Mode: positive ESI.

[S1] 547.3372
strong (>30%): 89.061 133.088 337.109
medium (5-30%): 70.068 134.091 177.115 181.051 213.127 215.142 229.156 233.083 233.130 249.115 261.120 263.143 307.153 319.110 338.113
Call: The ion is C24H51O13+. tR 3.3 min.
Peaks:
- m/z 89.061 C4H9O2+
- m/z 133.088 C6H13O3+
- m/z 177.115 C8H17O4+
- m/z 181.051 C9H9O4+
- m/z 213.127 C15H17O+
- m/z 233.083 C13H13O4+
- m/z 249.115 C14H17O4+
- m/z 263.143 C19H19O+

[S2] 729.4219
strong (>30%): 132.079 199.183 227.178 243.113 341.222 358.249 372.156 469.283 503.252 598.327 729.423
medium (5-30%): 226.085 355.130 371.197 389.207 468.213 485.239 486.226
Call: Unassigned. tR 3.3 min.

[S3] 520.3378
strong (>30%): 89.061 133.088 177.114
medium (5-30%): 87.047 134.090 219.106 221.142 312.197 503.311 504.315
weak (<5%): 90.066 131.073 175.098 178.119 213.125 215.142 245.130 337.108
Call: [M+NH4]+ of C22H46O12, probably undecaethylene glycol, OCCOCCOCCOCCOCCOCCOCCOCCOCCOCCOCCO. Likely class: Organooxygen compounds. tR 3.2 min.
Peaks:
- m/z 89.061 C4H9O2+ from *CCOCCO
- m/z 133.088 C6H13O3+ from *CCOCCOCCO
- m/z 177.114 C8H17O4+ from *CCOCCOCCOCCO
- m/z 221.142 C10H21O5+ from *CCOCCOCCOCCOCCO
- m/z 503.311 C22H47O12+ (NH3 lost)
Structure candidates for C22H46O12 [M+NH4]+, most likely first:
- 83% undecaethylene glycol, OCCOCCOCCOCCOCCOCCOCCOCCOCCOCCOCCO
- 17% not listed

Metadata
Organism: Homo sapiens
MS platform: maXis
Preparation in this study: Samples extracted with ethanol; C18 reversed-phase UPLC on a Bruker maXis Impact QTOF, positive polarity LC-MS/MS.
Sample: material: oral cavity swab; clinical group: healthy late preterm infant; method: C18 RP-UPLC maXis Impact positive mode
